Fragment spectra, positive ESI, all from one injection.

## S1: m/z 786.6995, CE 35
mz[741.641]=41 [C48H85O5+]
mz[723.631]=100 [C48H83O4+]
mz[705.619]=24 [C48H81O3+]
mz[695.635]=17 [C47H83O3+]
mz[681.617]=5 [C46H81O3+]
mz[677.625]=9 [C47H81O2+]
mz[457.333]=15
mz[445.334]=11
mz[439.322]=12
mz[427.323]=8 [C28H43O3+]
mz[369.353]=8 [C27H45+]
mz[265.180]=7 [C16H25O3+]
mz[235.206]=5 [C16H27O+]
mz[165.091]=6 [C10H13O2+]
C50H92NO5+; most likely C50H88O5 as [M+NH4]+. No structure assigned. Estimated probability 0.71. Eluted at 9.6 min.

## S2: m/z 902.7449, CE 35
mz[788.625]=31
mz[631.499]=30
mz[629.478]=56 [C39H65O6+]
mz[469.348]=31 [C34H45O+]
mz[459.265]=30
mz[293.212]=100 [C18H29O3+]
mz[248.019]=29 [C11H6NO6+]
mz[181.803]=21
mz[177.112]=30
mz[165.090]=27 [C10H13O2+]
mz[155.148]=25
mz[133.086]=68
mz[127.918]=20
mz[109.101]=19 [C8H13+]
Ion formula C55H100NO8+; adduct and structure open. Likely class: Glycerolipids. This scan alone may not settle the call. Estimated probability 0.96. Eluted at 9.7 min.

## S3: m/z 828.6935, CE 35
mz[810.683]=16 [C48H92NO8+]
mz[692.617]=1
mz[648.630]=23 [C42H82NO3+]
mz[632.635]=5 [C42H82NO2+]
mz[630.619]=39 [C42H80NO2+]
mz[618.620]=6 [C41H80NO2+]
mz[384.385]=3
mz[366.374]=1
mz[282.280]=8 [C18H36NO+]
mz[264.269]=100 [C18H34N+]
mz[252.269]=16 [C17H34N+]
mz[135.117]=1
mz[95.086]=2
C48H94NO9+; most likely C48H93NO9 as [M+H]+. No structure assigned. Likely class: Sphingolipids. Estimated probability 0.95. Eluted at 9.7 min.

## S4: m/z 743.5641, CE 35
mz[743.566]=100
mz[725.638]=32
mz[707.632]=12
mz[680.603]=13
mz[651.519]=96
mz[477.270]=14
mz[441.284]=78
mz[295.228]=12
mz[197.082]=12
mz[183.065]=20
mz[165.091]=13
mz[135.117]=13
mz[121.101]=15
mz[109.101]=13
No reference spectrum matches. No confident formula. Low-mass fragments fit 135.117 C10H15+, 121.101 C9H13+, 109.101 C8H13+. Eluted at 9.7 min.

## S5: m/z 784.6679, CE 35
mz[749.633]=32
mz[656.521]=10
mz[579.536]=67 [C37H71O4+]
mz[511.401]=89 [C30H55O6+]
mz[483.370]=90 [C28H51O6+]
mz[409.332]=11 [C25H45O4+]
mz[313.274]=10 [C19H37O3+]
mz[277.144]=10 [C16H21O4+]
mz[227.128]=100 [C12H19O4+]
mz[189.112]=22 [C9H17O4+]
mz[125.096]=21 [C8H13O+]
mz[109.101]=17 [C8H13+]
mz[97.101]=15 [C7H13+]
mz[95.086]=11 [C7H11+]
Best ion formula, uncertain: C46H90NO8+. Eluted at 9.7 min.

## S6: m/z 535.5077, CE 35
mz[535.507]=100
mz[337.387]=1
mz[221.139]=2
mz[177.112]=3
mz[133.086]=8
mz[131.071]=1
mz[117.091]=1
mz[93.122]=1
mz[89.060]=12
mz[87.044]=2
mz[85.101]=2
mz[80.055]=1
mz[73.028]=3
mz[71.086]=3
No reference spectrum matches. No confident formula. Low-mass fragments fit 131.071 C6H11O3+, 117.091 C6H13O2+, 89.060 C4H9O2+, 87.044 C4H7O2+, 85.101 C6H13+, 73.028 C3H5O2+, 71.086 C5H11+. Possible markers: 89.060 (polyethylene glycol unit). The spectrum may be mixed. Eluted at 9.7 min.

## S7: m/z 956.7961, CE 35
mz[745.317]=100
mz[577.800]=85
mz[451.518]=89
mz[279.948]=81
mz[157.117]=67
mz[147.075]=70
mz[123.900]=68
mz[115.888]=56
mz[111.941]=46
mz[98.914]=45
Best ion formula, uncertain: C59H106NO8+. This scan alone may not settle the call. Some main peaks are unassigned, so the spectrum may be mixed. Eluted at 9.7 min.

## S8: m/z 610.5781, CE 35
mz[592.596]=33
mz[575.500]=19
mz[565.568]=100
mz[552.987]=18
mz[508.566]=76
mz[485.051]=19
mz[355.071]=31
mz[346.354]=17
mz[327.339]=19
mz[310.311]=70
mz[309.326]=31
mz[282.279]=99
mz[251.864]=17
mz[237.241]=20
Best ion formula, uncertain: C38H76NO4+. Some main peaks are unassigned, so the spectrum may be mixed. Eluted at 9.7 min.

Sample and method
Species: Homo sapiens
Mass spectrometer: Obitrap ID-X Tribrid
Clinical group: deceased body donor
Decomposition stage: Skeletonised
Material: tibial bone
Time: 219 days post-mortem
Method: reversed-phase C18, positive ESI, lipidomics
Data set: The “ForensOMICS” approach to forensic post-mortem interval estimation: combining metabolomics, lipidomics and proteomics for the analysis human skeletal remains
